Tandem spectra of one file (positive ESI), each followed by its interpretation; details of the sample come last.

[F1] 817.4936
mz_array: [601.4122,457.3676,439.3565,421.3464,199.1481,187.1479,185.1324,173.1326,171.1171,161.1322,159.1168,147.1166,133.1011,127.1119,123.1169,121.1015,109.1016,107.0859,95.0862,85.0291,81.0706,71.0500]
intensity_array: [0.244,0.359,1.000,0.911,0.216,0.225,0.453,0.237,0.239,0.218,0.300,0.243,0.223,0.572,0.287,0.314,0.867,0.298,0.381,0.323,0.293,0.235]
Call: [M+H]+ of C42H72O15; a weak lead is CC(CCC(O)C(C)(C)OC1OC(CO)C(O)C(O)C1O)C1C(O)CC2(C)C3CC(O)C4C(C)(C)C(OC5OC(CO)C(O)C(O)C5O)CCC45CC35CCC12C or something close to it. Likely class: Steroids and steroid derivatives. Estimated probability 0.51. Energy setting: 27.5.
Structure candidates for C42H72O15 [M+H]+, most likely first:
- CC(CCC(O)C(C)(C)OC1OC(CO)C(O)C(O)C1O)C1C(O)CC2(C)C3CC(O)C4C(C)(C)C(OC5OC(CO)C(O)C(O)C5O)CCC45CC35CCC12C: 0.19
- something else: 0.81
Peak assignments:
- m/z 457.3676 C30H49O3+
- m/z 439.3565 C30H47O2+
- m/z 421.3464 C30H45O+
- m/z 199.1481 C15H19+
- m/z 187.1479 C14H19+
- m/z 185.1324 C14H17+
- m/z 173.1326 C13H17+
- m/z 171.1171 C13H15+
- m/z 161.1322 C12H17+
- m/z 159.1168 C12H15+
- m/z 147.1166 C11H15+
- m/z 133.1011 C10H13+
- m/z 127.1119 C8H15O+
- m/z 123.1169 C9H15+
- m/z 121.1015 C9H13+
- m/z 109.1016 C8H13+
- m/z 107.0859 C8H11+
- m/z 95.0862 C7H11+
- m/z 85.0291 C4H5O2+
- m/z 81.0706 C6H9+
- m/z 71.0500 C4H7O+

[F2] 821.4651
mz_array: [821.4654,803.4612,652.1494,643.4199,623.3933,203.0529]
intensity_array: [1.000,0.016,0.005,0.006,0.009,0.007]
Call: Likely formula C42H70O14 ([M+Na]+, ion C42H70NaO14+). Estimated probability 0.72. Energy setting: 27.5.
Structure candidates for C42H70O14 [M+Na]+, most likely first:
- CC(C)C(=O)CCC(C)C1C(O)CC2(C)C3CCC4C(C)(C)C(OC5OC(COC6OC(CO)C(O)C(O)C6O)C(O)C(O)C5O)CCC45CC35CC(O)C12C: 0.10
- something else: 0.90
Peak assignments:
- m/z 821.4654 precursor
- m/z 623.3933 C36H56NaO7+
- m/z 203.0529 C6H12NaO6+

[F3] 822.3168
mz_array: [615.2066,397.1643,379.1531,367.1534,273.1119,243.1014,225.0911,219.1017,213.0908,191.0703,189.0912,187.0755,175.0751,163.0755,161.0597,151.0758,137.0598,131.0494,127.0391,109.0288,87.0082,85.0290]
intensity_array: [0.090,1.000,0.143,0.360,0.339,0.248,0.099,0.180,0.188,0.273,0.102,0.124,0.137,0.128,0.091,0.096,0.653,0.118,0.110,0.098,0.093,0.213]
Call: Likely formula C39H48O18 ([M+NH4]+, ion C39H52NO18+). Estimated probability 0.75. Energy setting: 27.5.
Peak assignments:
- m/z 615.2066 C31H35O13+
- m/z 397.1643 C23H25O6+
- m/z 367.1534 C22H23O5+
- m/z 273.1119 C16H17O4+
- m/z 243.1014 C15H15O3+
- m/z 225.0911 C15H13O2+
- m/z 219.1017 C13H15O3+
- m/z 213.0908 C14H13O2+
- m/z 191.0703 C11H11O3+
- m/z 189.0912 C12H13O2+
- m/z 187.0755 C12H11O2+
- m/z 175.0751 C11H11O2+
- m/z 163.0755 C10H11O2+
- m/z 161.0597 C10H9O2+
- m/z 151.0758 C9H11O2+
- m/z 137.0598 C8H9O2+
- m/z 131.0494 C9H7O+
- m/z 127.0391 C6H7O3+
- m/z 109.0288 C6H5O2+
- m/z 87.0082 C3H3O3+
- m/z 85.0290 C4H5O2+

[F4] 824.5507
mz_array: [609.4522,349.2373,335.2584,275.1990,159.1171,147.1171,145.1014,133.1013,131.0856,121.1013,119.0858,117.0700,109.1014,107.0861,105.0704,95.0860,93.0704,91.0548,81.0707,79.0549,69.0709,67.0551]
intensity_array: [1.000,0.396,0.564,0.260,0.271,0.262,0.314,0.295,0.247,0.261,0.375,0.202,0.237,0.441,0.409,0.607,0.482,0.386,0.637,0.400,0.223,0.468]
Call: Small ions: 159.1171 C12H15+, 147.1171 C11H15+, 145.1014 C11H13+, 133.1013 C10H13+, 131.0856 C10H11+, 121.1013 C9H13+, 119.0858 C9H11+, 117.0700 C9H9+, 109.1014 C8H13+, 107.0861 C8H11+, 105.0704 C8H9+, 95.0860 C7H11+, 93.0704 C7H9+, 91.0548 C7H7+, 79.0549 C6H7+. Commonly read as 91.0548 (benzyl or tropylium), though other structures fit. Energy setting: 27.5.

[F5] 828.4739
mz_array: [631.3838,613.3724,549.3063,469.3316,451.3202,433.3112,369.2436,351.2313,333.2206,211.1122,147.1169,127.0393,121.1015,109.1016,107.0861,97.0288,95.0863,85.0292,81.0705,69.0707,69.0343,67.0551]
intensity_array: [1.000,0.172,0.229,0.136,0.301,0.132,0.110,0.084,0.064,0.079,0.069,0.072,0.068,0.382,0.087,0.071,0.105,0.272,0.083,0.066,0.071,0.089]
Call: Likely formula C42H66O15 ([M+NH4]+, ion C42H70NO15+). Estimated probability 0.79. Energy setting: 27.5.
Structure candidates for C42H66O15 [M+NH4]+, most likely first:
- CC1(C)CCC2(C(=O)O)CCC3(C)C(=CCC4C5(C)CCC(OC6OC(CO)C(O)C(O)C6OC6OC(C(=O)OO)C(O)C(O)C6O)C(C)(C)C5CCC43C)C2C1: 0.12
- something else: 0.88
Peak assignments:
- m/z 631.3838 C36H55O9+
- m/z 549.3063 C30H45O9+
- m/z 469.3316 C30H45O4+
- m/z 451.3202 C30H43O3+
- m/z 433.3112 C30H41O2+
- m/z 369.2436 C24H33O3+
- m/z 351.2313 C24H31O2+
- m/z 333.2206 C24H29O+
- m/z 211.1122 C15H15O+
- m/z 147.1169 C11H15+
- m/z 127.0393 C6H7O3+
- m/z 121.1015 C9H13+
- m/z 109.1016 C8H13+
- m/z 107.0861 C8H11+
- m/z 97.0288 C5H5O2+
- m/z 95.0863 C7H11+
- m/z 85.0292 C4H5O2+
- m/z 81.0705 C6H9+
- m/z 69.0707 C5H9+
- m/z 69.0343 C4H5O+
- m/z 67.0551 C5H7+

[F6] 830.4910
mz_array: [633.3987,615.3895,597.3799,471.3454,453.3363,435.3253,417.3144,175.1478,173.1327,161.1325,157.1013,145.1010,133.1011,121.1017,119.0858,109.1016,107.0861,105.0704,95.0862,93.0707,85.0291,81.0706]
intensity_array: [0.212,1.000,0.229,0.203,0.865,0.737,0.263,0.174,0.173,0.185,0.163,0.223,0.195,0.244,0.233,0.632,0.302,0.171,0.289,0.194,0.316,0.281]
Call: Likely formula C42H68O15 ([M+NH4]+, ion C42H72NO15+). Estimated probability 0.74. Energy setting: 27.5.
Peak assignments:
- m/z 633.3987 C36H57O9+
- m/z 453.3363 C30H45O3+
- m/z 435.3253 C30H43O2+
- m/z 417.3144 C30H41O+
- m/z 175.1478 C13H19+
- m/z 173.1327 C13H17+
- m/z 161.1325 C12H17+
- m/z 157.1013 C12H13+
- m/z 145.1010 C11H13+
- m/z 133.1011 C10H13+
- m/z 121.1017 C9H13+
- m/z 119.0858 C9H11+
- m/z 109.1016 C8H13+
- m/z 107.0861 C8H11+
- m/z 105.0704 C8H9+
- m/z 95.0862 C7H11+
- m/z 93.0707 C7H9+
- m/z 85.0291 C4H5O2+
- m/z 81.0706 C6H9+

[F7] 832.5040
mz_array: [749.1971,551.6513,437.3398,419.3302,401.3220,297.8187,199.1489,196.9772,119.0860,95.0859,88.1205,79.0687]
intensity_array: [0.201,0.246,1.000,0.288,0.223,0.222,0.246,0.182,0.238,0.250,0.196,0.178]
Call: Best ion formula, uncertain: C42H74NO15+. Energy setting: 27.5.

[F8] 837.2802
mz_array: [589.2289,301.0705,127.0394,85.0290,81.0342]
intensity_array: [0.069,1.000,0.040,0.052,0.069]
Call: Small ions: 85.0290 C4H5O2+, 81.0342 C5H5O+. Energy setting: 27.5.

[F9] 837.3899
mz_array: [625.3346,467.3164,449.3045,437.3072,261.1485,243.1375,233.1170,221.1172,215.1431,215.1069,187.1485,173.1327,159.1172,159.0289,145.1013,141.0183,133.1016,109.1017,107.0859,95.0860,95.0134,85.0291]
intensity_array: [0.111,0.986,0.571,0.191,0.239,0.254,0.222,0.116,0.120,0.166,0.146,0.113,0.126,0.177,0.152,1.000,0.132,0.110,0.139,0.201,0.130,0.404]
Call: Best ion formula, uncertain: C42H61O17+. Estimated probability 0.63. Energy setting: 27.5.
Peak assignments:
- m/z 467.3164 C30H43O4+
- m/z 449.3045 C30H41O3+
- m/z 437.3072 C29H41O3+
- m/z 261.1485 C16H21O3+
- m/z 243.1375 C16H19O2+
- m/z 233.1170 C14H17O3+
- m/z 221.1172 C13H17O3+
- m/z 215.1431 C15H19O+
- m/z 215.1069 C14H15O2+
- m/z 187.1485 C14H19+
- m/z 173.1327 C13H17+
- m/z 159.1172 C12H15+
- m/z 159.0289 C6H7O5+
- m/z 145.1013 C11H13+
- m/z 141.0183 C6H5O4+
- m/z 133.1016 C10H13+
- m/z 109.1017 C8H13+
- m/z 107.0859 C8H11+
- m/z 95.0860 C7H11+
- m/z 95.0134 C5H3O2+
- m/z 85.0291 C4H5O2+

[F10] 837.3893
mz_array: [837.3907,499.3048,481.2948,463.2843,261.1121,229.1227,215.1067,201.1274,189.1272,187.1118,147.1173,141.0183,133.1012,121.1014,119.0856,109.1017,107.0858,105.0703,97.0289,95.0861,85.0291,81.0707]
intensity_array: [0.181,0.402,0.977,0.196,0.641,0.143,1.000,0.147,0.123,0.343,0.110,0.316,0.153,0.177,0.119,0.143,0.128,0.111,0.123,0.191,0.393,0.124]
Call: Best ion formula, uncertain: C42H61O17+. Estimated probability 0.60. Energy setting: 27.5.
Peak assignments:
- m/z 837.3907 precursor
- m/z 499.3048 C30H43O6+
- m/z 481.2948 C30H41O5+
- m/z 463.2843 C30H39O4+
- m/z 261.1121 C15H17O4+
- m/z 229.1227 C15H17O2+
- m/z 215.1067 C14H15O2+
- m/z 201.1274 C14H17O+
- m/z 189.1272 C13H17O+
- m/z 187.1118 C13H15O+
- m/z 147.1173 C11H15+
- m/z 141.0183 C6H5O4+
- m/z 133.1012 C10H13+
- m/z 121.1014 C9H13+
- m/z 119.0856 C9H11+
- m/z 109.1017 C8H13+
- m/z 107.0858 C8H11+
- m/z 105.0703 C8H9+
- m/z 97.0289 C5H5O2+
- m/z 95.0861 C7H11+
- m/z 85.0291 C4H5O2+
- m/z 81.0707 C6H9+

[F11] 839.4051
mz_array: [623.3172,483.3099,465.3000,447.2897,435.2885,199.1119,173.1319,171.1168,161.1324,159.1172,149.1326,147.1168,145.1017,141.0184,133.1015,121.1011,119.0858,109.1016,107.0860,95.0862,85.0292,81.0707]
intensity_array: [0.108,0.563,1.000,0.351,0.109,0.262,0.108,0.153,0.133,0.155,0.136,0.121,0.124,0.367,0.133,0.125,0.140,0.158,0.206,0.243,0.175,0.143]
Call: Likely formula C42H62O17 ([M+H]+, ion C42H63O17+). Estimated probability 0.83. Energy setting: 27.5.
Peak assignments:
- m/z 483.3099 C30H43O5+
- m/z 465.3000 C30H41O4+
- m/z 447.2897 C30H39O3+
- m/z 199.1119 C14H15O+
- m/z 173.1319 C13H17+
- m/z 171.1168 C13H15+
- m/z 161.1324 C12H17+
- m/z 159.1172 C12H15+
- m/z 149.1326 C11H17+
- m/z 147.1168 C11H15+
- m/z 145.1017 C11H13+
- m/z 141.0184 C6H5O4+
- m/z 133.1015 C10H13+
- m/z 121.1011 C9H13+
- m/z 119.0858 C9H11+
- m/z 109.1016 C8H13+
- m/z 107.0860 C8H11+
- m/z 95.0862 C7H11+
- m/z 85.0292 C4H5O2+
- m/z 81.0707 C6H9+

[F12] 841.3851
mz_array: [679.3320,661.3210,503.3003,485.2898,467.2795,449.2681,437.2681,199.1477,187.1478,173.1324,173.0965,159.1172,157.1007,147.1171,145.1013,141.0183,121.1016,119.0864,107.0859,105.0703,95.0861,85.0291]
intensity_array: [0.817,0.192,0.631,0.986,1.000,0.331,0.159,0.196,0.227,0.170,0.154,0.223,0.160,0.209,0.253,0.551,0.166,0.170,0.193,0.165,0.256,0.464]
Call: Best ion formula, uncertain: C41H61O18+. Estimated probability 0.85. Energy setting: 27.5.
Peak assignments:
- m/z 679.3320 C35H51O13+
- m/z 661.3210 C35H49O12+
- m/z 503.3003 C29H43O7+
- m/z 485.2898 C29H41O6+
- m/z 467.2795 C29H39O5+
- m/z 449.2681 C29H37O4+
- m/z 437.2681 C28H37O4+
- m/z 199.1477 C15H19+
- m/z 187.1478 C14H19+
- m/z 173.1324 C13H17+
- m/z 173.0965 C12H13O+
- m/z 159.1172 C12H15+
- m/z 157.1007 C12H13+
- m/z 147.1171 C11H15+
- m/z 145.1013 C11H13+
- m/z 141.0183 C6H5O4+
- m/z 121.1016 C9H13+
- m/z 119.0864 C9H11+
- m/z 107.0859 C8H11+
- m/z 105.0703 C8H9+
- m/z 95.0861 C7H11+
- m/z 85.0291 C4H5O2+

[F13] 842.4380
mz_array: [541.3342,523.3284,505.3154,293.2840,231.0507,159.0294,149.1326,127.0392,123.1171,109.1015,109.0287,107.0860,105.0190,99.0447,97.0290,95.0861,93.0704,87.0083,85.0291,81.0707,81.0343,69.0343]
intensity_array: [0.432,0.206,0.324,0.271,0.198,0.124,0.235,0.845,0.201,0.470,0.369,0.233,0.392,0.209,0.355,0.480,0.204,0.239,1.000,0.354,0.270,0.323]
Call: Small ions: 159.0294 C6H7O5+, 149.1326 C11H17+, 127.0392 C6H7O3+, 123.1171 C9H15+, 109.1015 C8H13+, 109.0287 C6H5O2+, 107.0860 C8H11+, 105.0190 C3H5O4+, 99.0447 C5H7O2+, 97.0290 C5H5O2+, 95.0861 C7H11+, 93.0704 C7H9+, 87.0083 C3H3O3+, 85.0291 C4H5O2+. Energy setting: 27.5.

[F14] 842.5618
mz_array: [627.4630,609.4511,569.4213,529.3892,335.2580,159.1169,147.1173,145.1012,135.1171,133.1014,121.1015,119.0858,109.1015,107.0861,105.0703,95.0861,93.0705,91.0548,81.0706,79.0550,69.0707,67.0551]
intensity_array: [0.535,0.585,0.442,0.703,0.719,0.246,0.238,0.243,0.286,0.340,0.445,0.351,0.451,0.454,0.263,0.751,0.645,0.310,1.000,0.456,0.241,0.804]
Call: Small ions: 159.1169 C12H15+, 147.1173 C11H15+, 145.1012 C11H13+, 135.1171 C10H15+, 133.1014 C10H13+, 121.1015 C9H13+, 119.0858 C9H11+, 109.1015 C8H13+, 107.0861 C8H11+, 105.0703 C8H9+, 95.0861 C7H11+, 93.0705 C7H9+, 91.0548 C7H7+. Commonly read as 91.0548 (benzyl or tropylium), though other structures fit. Energy setting: 27.5.

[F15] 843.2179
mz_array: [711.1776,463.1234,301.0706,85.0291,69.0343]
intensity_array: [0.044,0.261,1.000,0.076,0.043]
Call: Likely formula C36H42O23 ([M+H]+, ion C36H43O23+). Likely class: Flavonoids. Estimated probability 0.85. Energy setting: 27.5.
Peak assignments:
- m/z 711.1776 C31H35O19+
- m/z 463.1234 C22H23O11+
- m/z 301.0706 C16H13O6+
- m/z 85.0291 C4H5O2+
- m/z 69.0343 C4H5O+

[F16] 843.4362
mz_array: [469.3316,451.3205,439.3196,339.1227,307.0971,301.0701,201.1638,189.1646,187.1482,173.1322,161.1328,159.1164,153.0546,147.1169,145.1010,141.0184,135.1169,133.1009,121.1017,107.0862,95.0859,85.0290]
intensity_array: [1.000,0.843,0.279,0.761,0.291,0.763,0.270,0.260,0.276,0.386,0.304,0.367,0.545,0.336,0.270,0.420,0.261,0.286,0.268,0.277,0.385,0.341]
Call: Best ion formula, uncertain: C42H67O17+. Estimated probability 0.84. Energy setting: 27.5.
Peak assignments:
- m/z 469.3316 C30H45O4+
- m/z 451.3205 C30H43O3+
- m/z 339.1227 C20H19O5+
- m/z 307.0971 C19H15O4+
- m/z 301.0701 C16H13O6+
- m/z 201.1638 C15H21+
- m/z 189.1646 C14H21+
- m/z 187.1482 C14H19+
- m/z 173.1322 C13H17+
- m/z 161.1328 C12H17+
- m/z 159.1164 C12H15+
- m/z 153.0546 C8H9O3+
- m/z 147.1169 C11H15+
- m/z 145.1010 C11H13+
- m/z 141.0184 C6H5O4+
- m/z 135.1169 C10H15+
- m/z 133.1009 C10H13+
- m/z 121.1017 C9H13+
- m/z 107.0862 C8H11+
- m/z 95.0859 C7H11+
- m/z 85.0290 C4H5O2+

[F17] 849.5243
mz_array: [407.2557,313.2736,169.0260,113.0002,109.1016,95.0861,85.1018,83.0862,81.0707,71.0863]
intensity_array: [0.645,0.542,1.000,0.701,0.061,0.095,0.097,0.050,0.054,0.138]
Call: Best ion formula, uncertain: C40H83O14P2+. Estimated probability 0.67. Energy setting: 27.5.
Peak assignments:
- m/z 407.2557 C20H40O6P+
- m/z 313.2736 C19H37O3+
- m/z 169.0260 C4H10O5P+
- m/z 113.0002 CH6O4P+
- m/z 109.1016 C8H13+
- m/z 95.0861 C7H11+
- m/z 85.1018 C6H13+
- m/z 83.0862 C6H11+
- m/z 81.0707 C6H9+
- m/z 71.0863 C5H11+

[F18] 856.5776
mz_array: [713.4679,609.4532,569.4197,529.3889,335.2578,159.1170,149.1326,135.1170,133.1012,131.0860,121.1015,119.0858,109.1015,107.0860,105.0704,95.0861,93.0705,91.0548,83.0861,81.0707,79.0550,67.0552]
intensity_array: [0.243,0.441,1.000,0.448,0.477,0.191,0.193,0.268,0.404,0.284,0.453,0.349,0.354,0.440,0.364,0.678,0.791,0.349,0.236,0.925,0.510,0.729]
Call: Small ions: 159.1170 C12H15+, 149.1326 C11H17+, 135.1170 C10H15+, 133.1012 C10H13+, 131.0860 C10H11+, 121.1015 C9H13+, 119.0858 C9H11+, 109.1015 C8H13+, 107.0860 C8H11+, 105.0704 C8H9+, 95.0861 C7H11+, 93.0705 C7H9+, 91.0548 C7H7+, 83.0861 C6H11+. Commonly read as 91.0548 (benzyl or tropylium), though other structures fit. Energy setting: 27.5.

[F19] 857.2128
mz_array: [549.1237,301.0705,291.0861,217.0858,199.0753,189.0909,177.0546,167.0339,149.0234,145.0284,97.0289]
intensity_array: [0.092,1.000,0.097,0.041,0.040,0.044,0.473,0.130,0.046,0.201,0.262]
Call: Likely formula C40H40O21 ([M+H]+, ion C40H41O21+). Likely class: Flavonoids. Estimated probability 0.86. Energy setting: 27.5.
Peak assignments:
- m/z 549.1237 C25H25O14+
- m/z 301.0705 C16H13O6+
- m/z 291.0861 C15H15O6+
- m/z 217.0858 C13H13O3+
- m/z 199.0753 C13H11O2+
- m/z 189.0909 C12H13O2+
- m/z 177.0546 C10H9O3+
- m/z 167.0339 C8H7O4+
- m/z 149.0234 C8H5O3+
- m/z 145.0284 C9H5O2+
- m/z 97.0289 C5H5O2+

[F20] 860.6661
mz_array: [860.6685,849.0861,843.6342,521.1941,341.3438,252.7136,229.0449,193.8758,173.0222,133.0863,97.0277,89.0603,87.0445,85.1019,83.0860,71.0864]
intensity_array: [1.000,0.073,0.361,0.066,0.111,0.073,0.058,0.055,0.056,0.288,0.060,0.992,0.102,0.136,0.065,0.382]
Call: Likely formula C44H90O14 ([M+NH4]+, ion C44H94NO14+). Estimated probability 0.73. Energy setting: 27.5.
Structure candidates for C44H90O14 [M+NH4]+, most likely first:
- CCCCCCCCCCCCCCCCCCOCCOCCOCCOCCOCCOCCOCCOCCOCCOCCOCCOCCOCCO: 0.46
- something else: 0.54
Peak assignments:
- m/z 860.6685 precursor
- m/z 133.0863 C6H13O3+
- m/z 97.0277 C5H5O2+
- m/z 89.0603 C4H9O2+
- m/z 87.0445 C4H7O2+
- m/z 85.1019 C6H13+
- m/z 83.0860 C6H11+
- m/z 71.0864 C5H11+

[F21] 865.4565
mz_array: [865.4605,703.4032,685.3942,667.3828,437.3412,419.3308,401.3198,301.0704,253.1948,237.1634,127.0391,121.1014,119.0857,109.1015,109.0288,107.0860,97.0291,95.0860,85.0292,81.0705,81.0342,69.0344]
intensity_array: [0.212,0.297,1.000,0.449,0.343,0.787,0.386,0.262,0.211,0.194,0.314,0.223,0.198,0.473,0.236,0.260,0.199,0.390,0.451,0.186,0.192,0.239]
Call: Best ion formula, uncertain: C45H69O16+. Estimated probability 0.79. Energy setting: 27.5.
Peak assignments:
- m/z 865.4605 precursor
- m/z 685.3942 C39H57O10+
- m/z 667.3828 C39H55O9+
- m/z 437.3412 C30H45O2+
- m/z 419.3308 C30H43O+
- m/z 401.3198 C30H41+
- m/z 301.0704 C16H13O6+
- m/z 253.1948 C19H25+
- m/z 237.1634 C18H21+
- m/z 127.0391 C6H7O3+
- m/z 121.1014 C9H13+
- m/z 119.0857 C9H11+
- m/z 109.1015 C8H13+
- m/z 109.0288 C6H5O2+
- m/z 107.0860 C8H11+
- m/z 97.0291 C5H5O2+
- m/z 95.0860 C7H11+
- m/z 85.0292 C4H5O2+
- m/z 81.0705 C6H9+
- m/z 81.0342 C5H5O+
- m/z 69.0344 C4H5O+

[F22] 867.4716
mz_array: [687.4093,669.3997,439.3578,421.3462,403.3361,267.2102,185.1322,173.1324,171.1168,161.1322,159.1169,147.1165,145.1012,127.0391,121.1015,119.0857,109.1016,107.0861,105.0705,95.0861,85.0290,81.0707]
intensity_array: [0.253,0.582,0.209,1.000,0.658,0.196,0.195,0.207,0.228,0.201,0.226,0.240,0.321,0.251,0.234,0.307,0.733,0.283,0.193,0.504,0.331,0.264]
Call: Losses from the precursor: C6H12O6 to 687.4093. Small ions: 173.1324 C13H17+, 171.1168 C13H15+, 161.1322 C12H17+, 159.1169 C12H15+, 147.1165 C11H15+, 145.1012 C11H13+, 127.0391 C6H7O3+, 121.1015 C9H13+, 119.0857 C9H11+, 109.1016 C8H13+, 107.0861 C8H11+, 105.0705 C8H9+, 95.0861 C7H11+, 85.0290 C4H5O2+. Energy setting: 27.5.

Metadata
Organism listed for the study: Astragalus membranaceus
Instrument: Q Exactive
Data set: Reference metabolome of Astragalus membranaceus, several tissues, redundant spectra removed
